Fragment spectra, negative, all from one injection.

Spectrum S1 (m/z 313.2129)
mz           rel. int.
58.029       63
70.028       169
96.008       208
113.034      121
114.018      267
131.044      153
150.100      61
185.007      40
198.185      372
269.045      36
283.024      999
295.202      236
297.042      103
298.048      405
Composition C16H29N2O4-; not identified further. Some main peaks are unassigned, so the spectrum may be mixed.

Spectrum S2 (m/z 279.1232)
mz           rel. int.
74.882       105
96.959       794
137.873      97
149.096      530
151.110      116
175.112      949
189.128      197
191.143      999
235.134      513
C15H19O5-; most likely C15H20O5 as [M-H]-. No structure assigned.

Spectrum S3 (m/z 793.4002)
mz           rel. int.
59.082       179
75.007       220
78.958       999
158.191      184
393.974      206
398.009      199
Composition C41H61O15-; not identified further. A better scan would help confirm this. Some main peaks are unassigned, so the spectrum may be mixed.

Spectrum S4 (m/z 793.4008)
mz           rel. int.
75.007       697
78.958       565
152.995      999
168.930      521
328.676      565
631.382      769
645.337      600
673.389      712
Composition C41H61O15-; not identified further. A better scan would help confirm this. Some main peaks are unassigned, so the spectrum may be mixed.

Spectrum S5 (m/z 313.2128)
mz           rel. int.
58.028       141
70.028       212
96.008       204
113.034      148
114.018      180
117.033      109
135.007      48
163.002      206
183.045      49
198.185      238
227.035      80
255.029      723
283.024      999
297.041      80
Composition C16H29N2O4-; not identified further. Some main peaks are unassigned, so the spectrum may be mixed.

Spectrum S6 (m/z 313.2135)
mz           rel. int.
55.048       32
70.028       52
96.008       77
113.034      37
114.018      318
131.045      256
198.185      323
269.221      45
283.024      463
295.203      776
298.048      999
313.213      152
Composition C16H29N2O4-; not identified further.

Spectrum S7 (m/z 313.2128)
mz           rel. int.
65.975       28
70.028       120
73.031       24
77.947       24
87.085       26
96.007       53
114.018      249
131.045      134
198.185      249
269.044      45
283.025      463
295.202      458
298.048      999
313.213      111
Composition C16H29N2O4-; not identified further.

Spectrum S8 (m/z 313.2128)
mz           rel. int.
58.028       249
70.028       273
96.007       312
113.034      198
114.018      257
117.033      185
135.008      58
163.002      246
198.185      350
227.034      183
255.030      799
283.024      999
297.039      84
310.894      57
Composition C16H29N2O4-; not identified further. Some main peaks are unassigned, so the spectrum may be mixed.

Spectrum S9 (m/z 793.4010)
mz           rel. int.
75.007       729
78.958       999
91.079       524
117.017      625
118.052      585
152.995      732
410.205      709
Composition C41H61O15-; not identified further. A better scan would help confirm this. Some main peaks are unassigned, so the spectrum may be mixed.

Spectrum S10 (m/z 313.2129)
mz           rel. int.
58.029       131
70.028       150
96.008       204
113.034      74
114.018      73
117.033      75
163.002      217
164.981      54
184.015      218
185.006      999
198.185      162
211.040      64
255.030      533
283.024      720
Composition C16H29N2O4-; not identified further. Some main peaks are unassigned, so the spectrum may be mixed.

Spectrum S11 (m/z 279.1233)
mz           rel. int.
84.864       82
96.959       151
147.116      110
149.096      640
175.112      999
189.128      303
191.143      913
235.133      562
C15H19O5-; most likely C15H20O5 as [M-H]-. No structure assigned.

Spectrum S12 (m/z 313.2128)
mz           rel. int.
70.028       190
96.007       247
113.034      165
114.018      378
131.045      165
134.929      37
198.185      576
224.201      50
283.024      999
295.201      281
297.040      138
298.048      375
Composition C16H29N2O4-; not identified further. Some main peaks are unassigned, so the spectrum may be mixed.

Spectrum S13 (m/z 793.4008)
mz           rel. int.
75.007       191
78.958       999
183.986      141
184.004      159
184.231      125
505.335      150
Composition C41H61O15-; not identified further. A better scan would help confirm this. Some main peaks are unassigned, so the spectrum may be mixed.

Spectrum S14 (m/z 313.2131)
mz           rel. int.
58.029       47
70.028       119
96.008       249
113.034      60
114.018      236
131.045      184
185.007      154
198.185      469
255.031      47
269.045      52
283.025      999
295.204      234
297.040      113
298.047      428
Composition C16H29N2O4-; not identified further.

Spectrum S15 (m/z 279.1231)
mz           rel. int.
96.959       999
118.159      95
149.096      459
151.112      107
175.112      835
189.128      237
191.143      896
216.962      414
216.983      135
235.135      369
C15H19O5-; most likely C15H20O5 as [M-H]-. No structure assigned.

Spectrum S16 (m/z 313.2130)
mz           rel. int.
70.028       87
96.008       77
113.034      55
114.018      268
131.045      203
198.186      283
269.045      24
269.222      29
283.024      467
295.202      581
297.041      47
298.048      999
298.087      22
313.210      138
Composition C16H29N2O4-; not identified further. Some main peaks are unassigned, so the spectrum may be mixed.

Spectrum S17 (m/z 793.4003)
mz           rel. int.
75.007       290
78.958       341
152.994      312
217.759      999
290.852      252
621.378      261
Composition C41H61O15-; not identified further. A better scan would help confirm this. Some main peaks are unassigned, so the spectrum may be mixed.

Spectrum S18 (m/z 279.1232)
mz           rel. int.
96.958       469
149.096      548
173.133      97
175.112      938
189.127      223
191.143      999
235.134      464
C15H19O5-; most likely C15H20O5 as [M-H]-. No structure assigned.

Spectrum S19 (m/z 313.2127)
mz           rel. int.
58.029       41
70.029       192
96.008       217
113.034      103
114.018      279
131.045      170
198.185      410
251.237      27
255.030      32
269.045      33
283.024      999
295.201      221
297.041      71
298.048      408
Composition C16H29N2O4-; not identified further. Some main peaks are unassigned, so the spectrum may be mixed.

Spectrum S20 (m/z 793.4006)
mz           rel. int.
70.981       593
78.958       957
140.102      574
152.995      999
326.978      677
Composition C41H61O15-; not identified further. A better scan would help confirm this. Some main peaks are unassigned, so the spectrum may be mixed.

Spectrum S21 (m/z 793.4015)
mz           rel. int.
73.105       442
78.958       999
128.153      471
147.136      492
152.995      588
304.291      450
Composition C41H61O15-; not identified further. A better scan would help confirm this. Some main peaks are unassigned, so the spectrum may be mixed.

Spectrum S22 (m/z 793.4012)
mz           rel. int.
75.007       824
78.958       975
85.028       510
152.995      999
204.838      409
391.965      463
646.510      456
Composition C41H61O15-; not identified further. A better scan would help confirm this. Some main peaks are unassigned, so the spectrum may be mixed.

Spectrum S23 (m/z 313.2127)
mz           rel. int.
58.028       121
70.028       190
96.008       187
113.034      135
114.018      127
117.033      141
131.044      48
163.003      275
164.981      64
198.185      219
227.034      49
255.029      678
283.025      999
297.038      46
Composition C16H29N2O4-; not identified further. Some main peaks are unassigned, so the spectrum may be mixed.

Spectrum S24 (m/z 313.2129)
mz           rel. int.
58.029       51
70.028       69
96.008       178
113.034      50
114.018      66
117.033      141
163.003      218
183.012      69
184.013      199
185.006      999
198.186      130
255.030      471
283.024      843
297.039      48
Composition C16H29N2O4-; not identified further. Some main peaks are unassigned, so the spectrum may be mixed.

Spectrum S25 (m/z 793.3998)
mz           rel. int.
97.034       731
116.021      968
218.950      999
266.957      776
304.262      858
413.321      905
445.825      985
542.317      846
Composition C41H61O15-; not identified further. A better scan would help confirm this. Some main peaks are unassigned, so the spectrum may be mixed.

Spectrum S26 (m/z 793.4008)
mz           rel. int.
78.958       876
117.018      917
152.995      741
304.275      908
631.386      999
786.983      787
Composition C41H61O15-; not identified further. A better scan would help confirm this.

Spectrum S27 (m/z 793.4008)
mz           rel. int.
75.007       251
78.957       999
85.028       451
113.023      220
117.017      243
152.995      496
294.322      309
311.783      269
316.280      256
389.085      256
Composition C41H61O15-; not identified further. A better scan would help confirm this. Some main peaks are unassigned, so the spectrum may be mixed.

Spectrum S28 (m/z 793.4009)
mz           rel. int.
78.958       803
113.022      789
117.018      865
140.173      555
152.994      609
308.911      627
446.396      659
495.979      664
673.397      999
Composition C41H61O15-; not identified further. A better scan would help confirm this. Some main peaks are unassigned, so the spectrum may be mixed.

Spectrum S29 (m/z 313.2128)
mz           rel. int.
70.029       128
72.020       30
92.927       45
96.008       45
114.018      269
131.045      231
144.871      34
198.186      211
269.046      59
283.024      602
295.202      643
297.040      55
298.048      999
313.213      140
Composition C16H29N2O4-; not identified further.
